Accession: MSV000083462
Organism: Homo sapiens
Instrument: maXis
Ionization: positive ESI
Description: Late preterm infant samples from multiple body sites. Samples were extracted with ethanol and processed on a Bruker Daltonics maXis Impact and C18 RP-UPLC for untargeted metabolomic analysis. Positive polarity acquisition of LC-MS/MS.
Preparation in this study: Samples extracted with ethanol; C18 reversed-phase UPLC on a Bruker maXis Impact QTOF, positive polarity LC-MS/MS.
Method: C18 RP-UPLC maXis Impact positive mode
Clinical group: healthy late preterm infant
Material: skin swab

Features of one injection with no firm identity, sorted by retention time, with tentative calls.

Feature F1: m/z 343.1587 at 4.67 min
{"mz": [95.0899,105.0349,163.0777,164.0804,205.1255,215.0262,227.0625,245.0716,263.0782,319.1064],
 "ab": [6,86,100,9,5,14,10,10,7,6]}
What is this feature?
The ion is C20H23O5+. This scan alone may not settle the call. Some main peaks are unassigned, so the spectrum may be mixed.

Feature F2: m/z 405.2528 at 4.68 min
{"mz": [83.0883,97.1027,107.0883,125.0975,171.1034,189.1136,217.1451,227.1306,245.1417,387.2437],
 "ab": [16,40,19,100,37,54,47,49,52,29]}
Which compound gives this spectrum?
Tentative composition C20H37O8+.
Peaks:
  97.1027 C7H13+
  125.0975 C8H13O+
  171.1034 C9H15O3+
  189.1136 C9H17O4+
  217.1451 C11H21O4+ loss of C9H16O4
  227.1306 C12H19O4+ loss of C8H18O4
  245.1417 C12H21O5+ loss of C8H16O3

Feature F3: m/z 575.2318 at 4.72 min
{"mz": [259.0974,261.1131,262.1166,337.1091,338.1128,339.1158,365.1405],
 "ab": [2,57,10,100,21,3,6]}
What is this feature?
Tentative composition C31H36NaO9+. This scan alone may not settle the call.

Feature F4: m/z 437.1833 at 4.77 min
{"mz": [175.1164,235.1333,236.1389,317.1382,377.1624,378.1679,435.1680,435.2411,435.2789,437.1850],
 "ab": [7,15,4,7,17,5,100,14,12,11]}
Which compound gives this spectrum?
Tentative composition C20H30NaO9+. This scan alone may not settle the call. Some main peaks are unassigned, so the spectrum may be mixed.

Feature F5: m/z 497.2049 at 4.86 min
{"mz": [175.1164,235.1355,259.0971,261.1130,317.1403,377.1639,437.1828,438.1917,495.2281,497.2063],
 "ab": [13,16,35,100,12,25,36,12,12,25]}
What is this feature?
Tentative composition C22H34NaO11+. This scan alone may not settle the call.
Peaks:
  235.1355 C14H19O3+
  317.1403 C16H22NaO5+ loss of C6H12O6
  377.1639 C20H25O7+ loss of C2H9NaO4

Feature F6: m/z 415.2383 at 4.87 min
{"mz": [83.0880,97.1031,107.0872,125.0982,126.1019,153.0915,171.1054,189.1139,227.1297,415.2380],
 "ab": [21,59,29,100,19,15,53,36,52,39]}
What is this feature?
Tentative composition C21H35O8+.
Peaks:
  97.1031 C7H13+
  107.0872 C8H11+
  125.0982 C8H13O+
  153.0915 C9H13O2+
  189.1139 C9H17O4+
  227.1297 C12H19O4+ loss of C9H16O4
  415.2380 C21H35O8+ (precursor)

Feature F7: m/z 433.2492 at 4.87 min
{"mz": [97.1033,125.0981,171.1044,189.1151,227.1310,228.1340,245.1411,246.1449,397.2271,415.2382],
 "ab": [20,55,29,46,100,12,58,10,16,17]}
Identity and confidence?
Tentative composition C21H37O9+. This scan alone may not settle the call. Some main peaks are unassigned, so the spectrum may be mixed.

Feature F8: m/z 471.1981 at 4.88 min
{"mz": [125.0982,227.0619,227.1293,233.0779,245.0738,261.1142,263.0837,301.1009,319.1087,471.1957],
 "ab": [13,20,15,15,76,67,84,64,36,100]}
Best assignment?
Tentative composition C24H32NaO8+. This scan alone may not settle the call. Some main peaks are unassigned, so the spectrum may be mixed.

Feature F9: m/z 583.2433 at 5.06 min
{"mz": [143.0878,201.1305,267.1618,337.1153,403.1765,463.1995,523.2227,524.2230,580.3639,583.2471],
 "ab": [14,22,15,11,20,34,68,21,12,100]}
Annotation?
Tentative composition C28H39O13+. This scan alone may not settle the call.
Peaks:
  267.1618 C15H23O4+
  337.1153 C13H21O10+
  403.1765 C22H27O7+ loss of C6H12O6
  463.1995 C24H31O9+ loss of C4H8O4
  523.2227 C26H35O11+ loss of C2H4O2

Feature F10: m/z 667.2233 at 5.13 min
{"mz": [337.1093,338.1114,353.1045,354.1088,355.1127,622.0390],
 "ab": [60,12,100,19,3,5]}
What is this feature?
Formula candidates: C31H39O16+ (90% of fragment height). The first would be C31H38O16 as [M+H]+. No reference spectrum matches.

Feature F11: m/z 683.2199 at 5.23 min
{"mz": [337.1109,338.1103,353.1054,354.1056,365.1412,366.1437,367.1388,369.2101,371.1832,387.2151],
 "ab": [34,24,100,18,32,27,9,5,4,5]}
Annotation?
Formula candidates: C31H39O17+ (94% of fragment height). The first would be C31H38O17 as [M+H]+. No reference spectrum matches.

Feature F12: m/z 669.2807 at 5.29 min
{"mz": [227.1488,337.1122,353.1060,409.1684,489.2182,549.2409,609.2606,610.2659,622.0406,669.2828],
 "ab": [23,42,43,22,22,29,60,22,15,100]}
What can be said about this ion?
Neutral losses: C2H4O2 to 609.2606, C6H12O6 to 489.2182. No formula scored well. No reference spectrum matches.

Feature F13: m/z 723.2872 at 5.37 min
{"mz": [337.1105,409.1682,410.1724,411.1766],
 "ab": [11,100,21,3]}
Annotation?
Formula candidates: C35H47O16+ (100% of fragment height). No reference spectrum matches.

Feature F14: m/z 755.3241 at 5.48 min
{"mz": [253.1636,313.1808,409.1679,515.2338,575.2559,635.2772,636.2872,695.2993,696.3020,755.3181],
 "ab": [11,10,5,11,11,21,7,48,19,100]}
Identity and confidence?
Neutral losses: C2H4O2 to 695.2993, C6H12O6 to 575.2559. No formula scored well. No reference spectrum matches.

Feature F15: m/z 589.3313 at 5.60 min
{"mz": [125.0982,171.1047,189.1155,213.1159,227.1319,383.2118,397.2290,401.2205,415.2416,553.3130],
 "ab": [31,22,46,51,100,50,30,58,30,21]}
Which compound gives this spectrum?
Neutral losses: 2 H2O to 553.3130. By mass alone: 125.0982 C8H13O+. No formula scored well. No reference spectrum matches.

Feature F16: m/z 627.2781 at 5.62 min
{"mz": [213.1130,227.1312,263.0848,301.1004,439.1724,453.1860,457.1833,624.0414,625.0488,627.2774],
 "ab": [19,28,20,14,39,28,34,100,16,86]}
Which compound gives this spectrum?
Tentative composition C29H48KO12+. This ion alone may not settle the call.
Peaks:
  213.1130 C11H17O4+
  439.1724 C20H32KO8+ loss of C9H16O4
  453.1860 C21H34KO8+ loss of C8H14O4
  457.1833 C20H34KO9+ loss of C9H14O3
  627.2774 C29H48KO12+ (precursor)

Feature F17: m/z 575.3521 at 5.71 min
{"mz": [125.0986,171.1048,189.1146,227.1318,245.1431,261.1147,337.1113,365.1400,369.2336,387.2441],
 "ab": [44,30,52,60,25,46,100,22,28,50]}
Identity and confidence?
No formula scored well. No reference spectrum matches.

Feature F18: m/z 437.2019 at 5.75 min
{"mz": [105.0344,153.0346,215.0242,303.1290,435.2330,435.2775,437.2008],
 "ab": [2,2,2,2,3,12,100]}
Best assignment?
Tentative composition C23H30N2NaO5+. This ion alone may not settle the call.

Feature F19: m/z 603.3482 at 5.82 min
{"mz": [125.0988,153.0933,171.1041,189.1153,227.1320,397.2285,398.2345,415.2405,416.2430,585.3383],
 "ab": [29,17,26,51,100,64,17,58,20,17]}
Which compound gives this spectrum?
Neutral losses: H2O to 585.3383. Formula candidates: C36H47N2O6+ (83% of fragment height). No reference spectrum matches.

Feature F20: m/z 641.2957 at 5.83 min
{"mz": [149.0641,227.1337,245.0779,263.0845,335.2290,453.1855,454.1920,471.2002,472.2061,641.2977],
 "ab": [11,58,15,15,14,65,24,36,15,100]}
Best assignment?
Tentative composition C30H50KO12+. This ion alone may not settle the call.
Peaks:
  245.0779 C9H18KO5+
  453.1855 C21H34KO8+ loss of C9H16O4
  471.2002 C21H36KO9+ loss of C9H14O3
  641.2977 C30H50KO12+ (precursor)

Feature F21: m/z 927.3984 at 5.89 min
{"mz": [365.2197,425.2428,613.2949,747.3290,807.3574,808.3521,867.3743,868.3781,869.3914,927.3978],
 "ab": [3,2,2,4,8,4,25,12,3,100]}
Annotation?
Neutral losses: C2H4O2 to 867.3743, C6H12O6 to 747.3290. No formula scored well. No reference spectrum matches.

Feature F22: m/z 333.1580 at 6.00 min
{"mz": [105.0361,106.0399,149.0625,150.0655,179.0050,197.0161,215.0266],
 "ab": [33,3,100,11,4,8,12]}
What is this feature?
Tentative composition C16H21N4O4+. This spectrum alone may not be enough to confirm it. Some main peaks are unassigned, so the spectrum may be mixed.

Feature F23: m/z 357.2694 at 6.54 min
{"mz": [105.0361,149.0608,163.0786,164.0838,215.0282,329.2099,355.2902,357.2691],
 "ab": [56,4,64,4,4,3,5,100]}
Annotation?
Formula candidates: C18H37N4OS+ (77% of fragment height). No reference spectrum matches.

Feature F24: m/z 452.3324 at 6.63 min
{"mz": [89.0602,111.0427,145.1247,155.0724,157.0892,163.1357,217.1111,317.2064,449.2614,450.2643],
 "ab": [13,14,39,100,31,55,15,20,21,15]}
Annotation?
Tentative composition C28H42N3O2+.

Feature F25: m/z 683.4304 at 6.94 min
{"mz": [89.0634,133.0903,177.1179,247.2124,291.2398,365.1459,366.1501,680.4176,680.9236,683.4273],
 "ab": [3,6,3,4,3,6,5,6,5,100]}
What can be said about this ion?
Tentative composition C35H64NaO11+. This scan alone may not settle the call.

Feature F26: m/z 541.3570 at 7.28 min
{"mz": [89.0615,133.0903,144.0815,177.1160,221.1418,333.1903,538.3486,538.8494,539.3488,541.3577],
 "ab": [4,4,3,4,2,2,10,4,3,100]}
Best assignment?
Tentative composition C26H53O11+. This spectrum alone may not be enough to confirm it.

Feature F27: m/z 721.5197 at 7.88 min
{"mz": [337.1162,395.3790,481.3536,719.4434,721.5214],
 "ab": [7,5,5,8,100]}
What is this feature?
Tentative composition C40H74NaO9+. This ion alone may not settle the call.

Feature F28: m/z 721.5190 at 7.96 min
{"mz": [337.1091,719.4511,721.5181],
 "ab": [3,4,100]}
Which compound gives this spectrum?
Tentative composition C40H74NaO9+. This ion alone may not settle the call.

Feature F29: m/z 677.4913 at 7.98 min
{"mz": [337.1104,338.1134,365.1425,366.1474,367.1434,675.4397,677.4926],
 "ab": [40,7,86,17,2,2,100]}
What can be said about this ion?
Tentative composition C38H70NaO8+. This ion alone may not settle the call. Some main peaks are unassigned, so the spectrum may be mixed.

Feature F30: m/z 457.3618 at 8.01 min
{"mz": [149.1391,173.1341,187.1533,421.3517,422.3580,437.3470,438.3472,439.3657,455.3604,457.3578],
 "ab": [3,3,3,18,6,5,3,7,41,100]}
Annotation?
Tentative composition C30H47O3+. What was isolated is the M+2 isotope of that ion.

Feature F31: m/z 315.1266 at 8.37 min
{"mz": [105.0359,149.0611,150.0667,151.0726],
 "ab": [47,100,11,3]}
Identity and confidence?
[M+H]+ of C18H18O5; probably Diethylene glycol dibenzoate, O=C(OCCOCCOC(=O)c1ccccc1)c1ccccc1 or a near isomer.
Peaks:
  149.0611 C9H9O2+ loss of C9H10O3
Structure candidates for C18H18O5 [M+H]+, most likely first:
  Diethylene glycol dibenzoate, O=C(OCCOCCOC(=O)c1ccccc1)c1ccccc1, p=0.45
  not listed, p=0.55

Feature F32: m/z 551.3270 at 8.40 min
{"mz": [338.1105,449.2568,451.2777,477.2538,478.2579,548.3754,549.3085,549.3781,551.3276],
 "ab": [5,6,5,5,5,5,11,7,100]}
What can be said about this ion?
Tentative composition C33H44FN2O4+. This scan alone may not settle the call.
Peaks:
  477.2538 C29H34FN2O3+ loss of C4H10O
  551.3276 C33H44FN2O4+ (precursor)
Structure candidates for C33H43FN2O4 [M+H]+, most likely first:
  Cc1nc2c(cc(C3CCC(C)(C)CC3)n2C)c(-c2cc(F)c3c(c2C)CCCO3)c1C(OC(C)(C)C)C(=O)O, p=0.27
  not listed, p=0.73

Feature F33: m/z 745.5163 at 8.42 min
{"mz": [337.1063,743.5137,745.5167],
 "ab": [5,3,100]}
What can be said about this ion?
Tentative composition C38H74NaO12+. This ion alone may not settle the call.

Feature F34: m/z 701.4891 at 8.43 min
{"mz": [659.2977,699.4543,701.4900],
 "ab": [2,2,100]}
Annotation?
Tentative composition C36H70NaO11+. This scan alone may not settle the call.
